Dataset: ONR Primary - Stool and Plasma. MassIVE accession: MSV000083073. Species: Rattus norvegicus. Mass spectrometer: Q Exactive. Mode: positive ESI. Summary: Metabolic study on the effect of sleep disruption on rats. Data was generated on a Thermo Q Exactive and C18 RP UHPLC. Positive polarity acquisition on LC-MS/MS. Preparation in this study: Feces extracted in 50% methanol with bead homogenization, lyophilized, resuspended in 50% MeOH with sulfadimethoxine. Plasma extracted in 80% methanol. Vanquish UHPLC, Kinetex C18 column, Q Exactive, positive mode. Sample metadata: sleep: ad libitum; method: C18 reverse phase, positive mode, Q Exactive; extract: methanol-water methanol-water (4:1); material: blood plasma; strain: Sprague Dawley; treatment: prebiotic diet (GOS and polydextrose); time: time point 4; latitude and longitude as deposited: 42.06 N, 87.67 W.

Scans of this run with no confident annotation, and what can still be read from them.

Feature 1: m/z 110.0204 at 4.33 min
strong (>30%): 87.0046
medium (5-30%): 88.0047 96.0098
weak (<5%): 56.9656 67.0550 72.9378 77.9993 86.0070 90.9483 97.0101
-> Likely magnesium adduct ion: MgC2H4N3O+. A better scan would help confirm this. Confidence 0.90.

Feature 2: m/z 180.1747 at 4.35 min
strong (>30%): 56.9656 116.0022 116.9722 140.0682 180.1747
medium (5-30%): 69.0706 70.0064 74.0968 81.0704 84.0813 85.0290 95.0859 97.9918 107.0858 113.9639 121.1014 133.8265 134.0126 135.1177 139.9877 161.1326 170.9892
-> Composition C12H22N+; not identified further. A better scan would help confirm this. Some main peaks are unassigned, so the spectrum may be mixed.

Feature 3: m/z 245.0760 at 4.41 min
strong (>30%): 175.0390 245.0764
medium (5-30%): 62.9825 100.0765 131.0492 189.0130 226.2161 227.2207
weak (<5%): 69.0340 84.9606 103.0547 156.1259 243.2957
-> Mass differences fit C4H8 to 189.0130. Low-mass fragments fit 103.0547 C8H7+, 69.0340 C4H5O+.

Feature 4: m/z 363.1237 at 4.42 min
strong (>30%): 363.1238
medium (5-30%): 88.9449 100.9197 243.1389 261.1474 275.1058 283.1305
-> Composition C17H24NaO5S+; not identified further. This ion alone may not settle the call.

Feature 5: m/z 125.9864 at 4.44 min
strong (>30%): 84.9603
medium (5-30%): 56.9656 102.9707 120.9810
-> Likely calcium adduct ion: CaC3H4NO2+. Confidence 0.65.

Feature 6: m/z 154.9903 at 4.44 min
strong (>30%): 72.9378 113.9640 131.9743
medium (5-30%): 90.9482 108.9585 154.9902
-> Likely inorganic or metal-containing ion. Confidence 0.80.

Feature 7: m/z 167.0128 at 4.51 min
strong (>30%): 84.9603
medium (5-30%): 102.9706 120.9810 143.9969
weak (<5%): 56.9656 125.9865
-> Likely inorganic or metal-containing ion. Confidence 0.80.

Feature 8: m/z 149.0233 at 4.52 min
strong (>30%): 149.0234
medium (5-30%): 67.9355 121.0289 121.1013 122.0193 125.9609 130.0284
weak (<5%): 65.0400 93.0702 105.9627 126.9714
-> Composition C8H5O3+; not identified further.

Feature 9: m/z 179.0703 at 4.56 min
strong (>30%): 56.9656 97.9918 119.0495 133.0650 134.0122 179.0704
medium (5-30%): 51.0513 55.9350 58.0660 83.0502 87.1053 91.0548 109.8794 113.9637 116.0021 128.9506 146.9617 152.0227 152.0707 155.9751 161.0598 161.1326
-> Composition C10H11O3+; not identified further. A better scan would help confirm this.

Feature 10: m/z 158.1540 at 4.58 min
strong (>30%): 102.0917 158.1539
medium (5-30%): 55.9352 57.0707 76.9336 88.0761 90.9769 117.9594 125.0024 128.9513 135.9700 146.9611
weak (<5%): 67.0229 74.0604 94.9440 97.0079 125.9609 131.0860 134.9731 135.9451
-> C9H20NO+; most likely C9H19NO as [M+H]+. No structure assigned.

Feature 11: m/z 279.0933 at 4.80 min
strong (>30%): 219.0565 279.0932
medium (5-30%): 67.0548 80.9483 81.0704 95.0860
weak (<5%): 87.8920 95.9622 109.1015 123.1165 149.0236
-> Best ion formula, uncertain: C18H16OP+. A better scan would help confirm this.

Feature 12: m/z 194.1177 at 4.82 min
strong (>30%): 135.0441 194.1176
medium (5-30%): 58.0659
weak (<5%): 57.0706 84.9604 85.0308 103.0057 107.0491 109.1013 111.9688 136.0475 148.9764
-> Tentatively (4-carboxyphenyl)methyl-trimethylazanium, C[N+](C)(C)Cc1ccc(C(=O)O)cc1 (C11H16NO2, [M]+). Confidence 0.57.
Ranked candidates for C11H16NO2 [M]+: (4-carboxyphenyl)methyl-trimethylazanium, C[N+](C)(C)Cc1ccc(C(=O)O)cc1 (57%); (3-carboxyphenyl)methyl-trimethylazanium, C[N+](C)(C)Cc1cccc(C(=O)O)c1 (6%); none of these (37%)
Peaks: 58.0659: C3H8N+; 107.0491: C7H7O+ (loss of C4H9NO); 135.0441: C8H7O2+ (loss of C3H9N); 194.1176: C11H16NO2+ (precursor)

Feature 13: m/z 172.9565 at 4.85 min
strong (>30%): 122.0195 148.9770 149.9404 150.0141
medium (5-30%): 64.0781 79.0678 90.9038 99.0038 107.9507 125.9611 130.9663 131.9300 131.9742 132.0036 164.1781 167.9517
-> Likely inorganic or metal-containing ion. Confidence 0.80.

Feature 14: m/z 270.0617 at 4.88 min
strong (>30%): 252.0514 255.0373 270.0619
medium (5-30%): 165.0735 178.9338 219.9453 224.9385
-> Best ion formula, uncertain: C12H16NO2S2+. A better scan would help confirm this. Confidence 0.72.
Peaks: 165.0735: C10H13S+; 252.0514: C12H14NOS2+ (loss of H2O); 270.0619: C12H16NO2S2+ (precursor)

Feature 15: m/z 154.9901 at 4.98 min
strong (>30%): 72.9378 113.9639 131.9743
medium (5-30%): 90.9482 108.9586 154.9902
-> Likely inorganic or metal-containing ion. Confidence 0.80.

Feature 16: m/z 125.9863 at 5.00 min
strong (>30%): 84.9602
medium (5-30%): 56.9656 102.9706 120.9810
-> Likely calcium adduct ion: CaC3H4NO2+. Confidence 0.65.

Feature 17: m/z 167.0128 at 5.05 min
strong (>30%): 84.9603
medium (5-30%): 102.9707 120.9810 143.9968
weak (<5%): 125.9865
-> Likely inorganic or metal-containing ion. Confidence 0.80.

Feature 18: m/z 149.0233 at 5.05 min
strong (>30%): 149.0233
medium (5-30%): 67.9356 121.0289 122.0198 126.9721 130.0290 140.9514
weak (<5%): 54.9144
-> Best ion formula, uncertain: C8H5O3+.

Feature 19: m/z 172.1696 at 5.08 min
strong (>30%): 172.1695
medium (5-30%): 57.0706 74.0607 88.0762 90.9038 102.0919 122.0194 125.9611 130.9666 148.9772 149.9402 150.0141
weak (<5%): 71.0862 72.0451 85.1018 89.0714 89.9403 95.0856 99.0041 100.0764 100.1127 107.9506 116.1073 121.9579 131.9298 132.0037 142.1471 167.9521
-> C10H22NO+; most likely C10H21NO as [M+H]+. No structure assigned.
